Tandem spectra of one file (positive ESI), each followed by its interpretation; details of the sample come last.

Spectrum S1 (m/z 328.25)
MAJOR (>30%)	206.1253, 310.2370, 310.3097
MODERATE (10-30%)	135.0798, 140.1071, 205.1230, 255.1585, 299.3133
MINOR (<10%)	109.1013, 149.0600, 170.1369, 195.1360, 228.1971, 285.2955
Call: Low-mass fragments fit 140.1071 C8H14NO+, 109.1013 C8H13+. It comes off at 844 s.

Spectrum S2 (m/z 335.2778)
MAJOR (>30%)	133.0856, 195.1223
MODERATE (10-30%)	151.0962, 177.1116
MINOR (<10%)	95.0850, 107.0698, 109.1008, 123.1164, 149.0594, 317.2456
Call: Low-mass fragments fit 123.1164 C9H15+, 109.1008 C8H13+, 107.0698 C4H11O3+, 95.0850 C7H11+. It comes off at 869 s.

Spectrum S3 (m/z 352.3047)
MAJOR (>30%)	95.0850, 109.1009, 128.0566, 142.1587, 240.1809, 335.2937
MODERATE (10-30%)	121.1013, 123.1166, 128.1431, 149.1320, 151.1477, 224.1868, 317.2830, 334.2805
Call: Low-mass fragments fit 151.1477 C11H19+, 149.1320 C11H17+, 142.1587 C9H20N+, 128.1431 C8H18N+, 123.1166 C9H15+, 121.1013 C9H13+, 109.1009 C8H13+, 95.0850 C7H11+. It comes off at 871 s.

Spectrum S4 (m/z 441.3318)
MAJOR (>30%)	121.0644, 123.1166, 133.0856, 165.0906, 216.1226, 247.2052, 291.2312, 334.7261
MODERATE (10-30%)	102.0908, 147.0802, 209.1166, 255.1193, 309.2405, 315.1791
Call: Low-mass fragments fit 123.1166 C9H15+. It comes off at 877 s.

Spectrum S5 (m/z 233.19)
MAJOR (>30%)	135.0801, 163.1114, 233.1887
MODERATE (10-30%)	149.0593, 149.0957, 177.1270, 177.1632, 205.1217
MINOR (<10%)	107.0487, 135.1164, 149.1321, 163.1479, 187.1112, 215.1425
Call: Low-mass fragments fit 163.1479 C12H19+, 149.1321 C11H17+, 135.1164 C10H15+. It comes off at 879 s.

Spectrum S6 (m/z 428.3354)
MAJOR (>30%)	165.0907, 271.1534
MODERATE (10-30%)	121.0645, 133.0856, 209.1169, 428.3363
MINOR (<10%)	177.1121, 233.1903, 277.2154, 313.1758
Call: No annotation. It comes off at 883 s.

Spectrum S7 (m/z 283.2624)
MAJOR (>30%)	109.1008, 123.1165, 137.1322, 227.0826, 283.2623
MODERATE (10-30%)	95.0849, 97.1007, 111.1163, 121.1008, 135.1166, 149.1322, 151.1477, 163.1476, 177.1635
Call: Low-mass fragments fit 151.1477 C11H19+, 137.1322 C10H17+, 123.1165 C9H15+, 111.1163 C8H15+, 109.1008 C8H13+, 97.1007 C7H13+, 95.0849 C7H11+. It comes off at 889 s.

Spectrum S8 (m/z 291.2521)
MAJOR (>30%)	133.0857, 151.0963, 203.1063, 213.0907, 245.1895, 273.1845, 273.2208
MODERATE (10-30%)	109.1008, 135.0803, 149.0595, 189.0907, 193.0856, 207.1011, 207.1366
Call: Unknown. It comes off at 890 s.

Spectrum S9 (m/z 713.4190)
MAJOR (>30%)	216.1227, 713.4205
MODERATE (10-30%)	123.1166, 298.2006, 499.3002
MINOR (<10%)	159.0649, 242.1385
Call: Low-mass fragments fit 123.1166 C9H15+. It comes off at 896 s.

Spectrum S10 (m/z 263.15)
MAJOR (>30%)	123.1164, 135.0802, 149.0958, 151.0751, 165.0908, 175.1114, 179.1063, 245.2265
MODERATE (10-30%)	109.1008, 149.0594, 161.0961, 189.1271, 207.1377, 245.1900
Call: Low-mass fragments fit 123.1164 C9H15+, 109.1008 C8H13+. It comes off at 906 s.

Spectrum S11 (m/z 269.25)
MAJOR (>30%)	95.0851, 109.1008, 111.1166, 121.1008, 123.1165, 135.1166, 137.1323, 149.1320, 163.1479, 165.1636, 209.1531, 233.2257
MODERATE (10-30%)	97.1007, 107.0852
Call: No annotation. It comes off at 910 s.

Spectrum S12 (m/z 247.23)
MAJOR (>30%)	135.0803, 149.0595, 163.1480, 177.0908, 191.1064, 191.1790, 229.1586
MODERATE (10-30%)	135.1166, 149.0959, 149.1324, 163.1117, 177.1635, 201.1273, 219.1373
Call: No annotation. It comes off at 911 s.

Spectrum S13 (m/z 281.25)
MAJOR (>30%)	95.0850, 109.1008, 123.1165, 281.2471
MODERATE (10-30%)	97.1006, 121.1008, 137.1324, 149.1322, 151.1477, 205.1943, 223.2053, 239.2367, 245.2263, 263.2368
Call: Unassigned. It comes off at 925 s.

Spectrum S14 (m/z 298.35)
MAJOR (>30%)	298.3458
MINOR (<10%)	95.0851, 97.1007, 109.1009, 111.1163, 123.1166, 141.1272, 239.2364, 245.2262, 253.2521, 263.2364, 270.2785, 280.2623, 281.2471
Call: Low-mass fragments fit 97.1007 C7H13+, 95.0851 C7H11+. It comes off at 926 s.

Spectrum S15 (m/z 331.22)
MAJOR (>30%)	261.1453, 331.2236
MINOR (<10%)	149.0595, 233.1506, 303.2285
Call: Unknown. It comes off at 930 s.

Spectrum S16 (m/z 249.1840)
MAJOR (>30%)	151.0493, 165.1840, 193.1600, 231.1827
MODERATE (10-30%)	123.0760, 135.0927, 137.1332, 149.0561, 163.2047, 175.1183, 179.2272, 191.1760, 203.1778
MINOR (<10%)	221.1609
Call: No annotation. It comes off at 932 s.

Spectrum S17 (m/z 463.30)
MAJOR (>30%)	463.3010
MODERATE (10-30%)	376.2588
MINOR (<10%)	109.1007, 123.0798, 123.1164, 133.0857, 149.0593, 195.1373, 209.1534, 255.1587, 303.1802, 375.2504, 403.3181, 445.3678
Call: Low-mass fragments fit 123.1164 C9H15+, 109.1007 C8H13+. It comes off at 940 s.

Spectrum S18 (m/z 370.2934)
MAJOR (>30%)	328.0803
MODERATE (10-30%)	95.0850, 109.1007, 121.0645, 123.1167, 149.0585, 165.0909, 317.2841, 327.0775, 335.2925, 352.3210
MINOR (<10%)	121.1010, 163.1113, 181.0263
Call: Low-mass fragments fit 123.1167 C9H15+, 121.1010 C9H13+, 109.1007 C8H13+, 95.0850 C7H11+. It comes off at 941 s.

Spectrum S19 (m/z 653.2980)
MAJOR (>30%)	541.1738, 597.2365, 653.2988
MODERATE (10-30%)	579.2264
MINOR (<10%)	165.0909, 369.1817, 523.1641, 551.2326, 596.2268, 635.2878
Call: No annotation. It comes off at 946 s.

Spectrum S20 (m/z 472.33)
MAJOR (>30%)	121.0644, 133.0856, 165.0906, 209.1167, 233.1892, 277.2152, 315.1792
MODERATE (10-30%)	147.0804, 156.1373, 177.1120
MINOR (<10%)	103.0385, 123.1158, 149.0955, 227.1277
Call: Low-mass fragments fit 123.1158 C9H15+, 103.0385 C4H7O3+. It comes off at 948 s.

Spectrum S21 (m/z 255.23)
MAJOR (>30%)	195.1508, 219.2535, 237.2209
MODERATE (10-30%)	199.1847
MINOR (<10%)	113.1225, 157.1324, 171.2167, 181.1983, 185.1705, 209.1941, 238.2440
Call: Not annotated. It comes off at 951 s.

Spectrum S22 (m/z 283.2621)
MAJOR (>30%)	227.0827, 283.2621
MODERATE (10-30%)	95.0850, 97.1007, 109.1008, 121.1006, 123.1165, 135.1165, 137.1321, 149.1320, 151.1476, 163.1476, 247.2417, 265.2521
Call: Low-mass fragments fit 151.1476 C11H19+, 137.1321 C10H17+, 123.1165 C9H15+, 109.1008 C8H13+, 97.1007 C7H13+, 95.0850 C7H11+. It comes off at 954 s.

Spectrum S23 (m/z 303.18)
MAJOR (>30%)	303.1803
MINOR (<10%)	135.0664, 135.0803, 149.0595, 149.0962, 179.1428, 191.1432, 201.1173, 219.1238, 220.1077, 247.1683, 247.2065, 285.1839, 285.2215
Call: No annotation. It comes off at 957 s.

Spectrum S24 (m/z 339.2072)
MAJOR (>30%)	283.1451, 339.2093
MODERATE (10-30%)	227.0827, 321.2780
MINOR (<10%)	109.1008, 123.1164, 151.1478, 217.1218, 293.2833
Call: Low-mass fragments fit 109.1008 C8H13+. It comes off at 970 s.

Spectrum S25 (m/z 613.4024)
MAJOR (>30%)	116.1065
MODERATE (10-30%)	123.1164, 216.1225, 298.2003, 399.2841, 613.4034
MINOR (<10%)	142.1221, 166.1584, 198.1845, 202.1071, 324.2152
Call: Low-mass fragments fit 123.1164 C9H15+. It comes off at 971 s.

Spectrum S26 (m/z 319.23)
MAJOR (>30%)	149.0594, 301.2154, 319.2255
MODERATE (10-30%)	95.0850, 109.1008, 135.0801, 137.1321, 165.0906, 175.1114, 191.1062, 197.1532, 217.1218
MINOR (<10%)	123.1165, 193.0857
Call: Low-mass fragments fit 109.1008 C8H13+, 95.0850 C7H11+. It comes off at 976 s.

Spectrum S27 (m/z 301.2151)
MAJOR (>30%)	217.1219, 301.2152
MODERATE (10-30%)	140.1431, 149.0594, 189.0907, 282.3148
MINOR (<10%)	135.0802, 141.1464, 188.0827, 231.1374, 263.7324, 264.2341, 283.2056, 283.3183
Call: Low-mass fragments fit 140.1431 C9H18N+. It comes off at 978 s.

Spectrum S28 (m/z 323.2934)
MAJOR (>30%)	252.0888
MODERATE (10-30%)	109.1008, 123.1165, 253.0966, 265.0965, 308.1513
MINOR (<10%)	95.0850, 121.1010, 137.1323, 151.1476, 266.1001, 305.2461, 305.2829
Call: Low-mass fragments fit 151.1476 C11H19+, 123.1165 C9H15+, 109.1008 C8H13+, 95.0850 C7H11+. It comes off at 979 s.

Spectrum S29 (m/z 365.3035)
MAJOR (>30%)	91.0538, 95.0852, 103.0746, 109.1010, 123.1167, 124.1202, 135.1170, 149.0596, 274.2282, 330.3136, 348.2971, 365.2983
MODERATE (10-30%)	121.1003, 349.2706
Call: Low-mass fragments fit 135.1170 C10H15+, 123.1167 C9H15+, 121.1003 C9H13+, 109.1010 C8H13+, 95.0852 C7H11+, 91.0538 C7H7+. It comes off at 987 s.

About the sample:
Species: Homo sapiens
MS platform: LTQ Orbitrap Velos
Sample: time: 48 h; extract: MPLEx chloroform phase (lipids); method: lipidomics, positive mode, HSS T3 column, LTQ Orbitrap Velos; material: primary human microvascular endothelial cells; treatment: icMERS-CoV infection
Title: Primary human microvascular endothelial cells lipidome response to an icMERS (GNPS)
Tags: omics, lipidomics, MERS-CoV
